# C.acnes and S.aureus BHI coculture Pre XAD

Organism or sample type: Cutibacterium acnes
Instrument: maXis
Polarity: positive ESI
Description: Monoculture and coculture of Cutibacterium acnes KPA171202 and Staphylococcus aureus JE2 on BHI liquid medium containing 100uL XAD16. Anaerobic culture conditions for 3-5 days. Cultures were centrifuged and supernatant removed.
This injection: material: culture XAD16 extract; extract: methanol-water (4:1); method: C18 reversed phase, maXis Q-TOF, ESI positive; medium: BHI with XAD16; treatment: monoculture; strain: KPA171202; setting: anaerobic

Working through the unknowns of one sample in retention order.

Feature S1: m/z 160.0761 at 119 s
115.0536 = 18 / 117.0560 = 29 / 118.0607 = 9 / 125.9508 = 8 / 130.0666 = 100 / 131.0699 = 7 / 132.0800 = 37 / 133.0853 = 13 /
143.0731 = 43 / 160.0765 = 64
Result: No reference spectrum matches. No formula scored well. Precursor loses CH2O to 130.0666, CH3NO to 115.0536. By mass alone: 132.0800 C9H10N+, 115.0536 C9H7+.

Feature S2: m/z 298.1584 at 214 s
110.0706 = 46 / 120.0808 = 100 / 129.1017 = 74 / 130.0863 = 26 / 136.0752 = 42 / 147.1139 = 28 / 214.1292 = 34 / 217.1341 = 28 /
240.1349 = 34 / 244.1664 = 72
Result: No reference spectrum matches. No formula scored well. By mass alone: 120.0808 C8H10N+, 110.0706 C5H8N3+.

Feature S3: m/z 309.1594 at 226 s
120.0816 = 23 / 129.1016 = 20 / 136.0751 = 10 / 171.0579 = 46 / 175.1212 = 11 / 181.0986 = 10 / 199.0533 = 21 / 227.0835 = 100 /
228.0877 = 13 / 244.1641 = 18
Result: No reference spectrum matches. No formula scored well. By mass alone: 120.0816 C8H10N+.

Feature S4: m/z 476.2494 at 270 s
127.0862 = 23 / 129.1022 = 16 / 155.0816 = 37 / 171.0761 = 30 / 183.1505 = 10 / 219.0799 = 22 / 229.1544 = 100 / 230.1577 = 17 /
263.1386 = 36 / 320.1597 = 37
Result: Tentative composition C23H34N5O6+.
Peak formulas, by exact mass: 127.0862 C6H11N2O+ | 129.1022 C6H13N2O+ | 155.0816 C7H11N2O2+ | 171.0761 C7H11N2O3+ | 219.0799 C16H11O+ | 229.1544 C11H21N2O3+ | 263.1386 C14H19N2O3+ | 320.1597 C16H22N3O4+

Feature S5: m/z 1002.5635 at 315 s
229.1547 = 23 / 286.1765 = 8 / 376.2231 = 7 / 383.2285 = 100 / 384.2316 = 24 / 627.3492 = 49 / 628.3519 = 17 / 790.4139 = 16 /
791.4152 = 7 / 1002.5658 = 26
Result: Likely formula C52H75N9O11 ([M+H]+, ion C52H76N9O11+).
Peak formulas, by exact mass: 229.1547 C11H21N2O3+ | 1002.5658 C52H76N9O11+ (precursor)

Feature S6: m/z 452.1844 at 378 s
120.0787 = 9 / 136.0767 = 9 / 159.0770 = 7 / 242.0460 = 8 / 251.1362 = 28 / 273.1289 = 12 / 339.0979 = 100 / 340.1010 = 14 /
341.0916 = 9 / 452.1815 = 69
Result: Tentative composition C19H31N3NaO6S+. A better scan would help confirm this.
Peak formulas, by exact mass: 120.0787 C6H11NNa+ | 136.0767 C8H10NO+ | 251.1362 C11H20N2NaO3+ | 273.1289 C15H22NaOS+ | 339.0979 C13H20N2NaO5S+ | 452.1815 C19H31N3NaO6S+ (precursor)

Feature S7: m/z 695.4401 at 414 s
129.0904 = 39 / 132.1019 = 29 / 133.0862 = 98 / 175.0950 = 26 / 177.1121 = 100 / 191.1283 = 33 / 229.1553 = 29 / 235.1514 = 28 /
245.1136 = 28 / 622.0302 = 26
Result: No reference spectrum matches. No formula scored well. By mass alone: 133.0862 C6H13O3+.

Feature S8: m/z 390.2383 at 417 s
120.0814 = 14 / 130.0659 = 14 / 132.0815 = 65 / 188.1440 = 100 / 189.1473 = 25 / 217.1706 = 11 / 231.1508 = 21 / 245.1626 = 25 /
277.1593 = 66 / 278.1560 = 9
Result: Tentative composition C21H32N3O4+.
Peak formulas, by exact mass: 120.0814 C8H10N+ | 130.0659 C9H8N+ | 132.0815 C9H10N+ | 188.1440 C13H18N+ | 217.1706 C14H21N2+ | 277.1593 C20H21O+
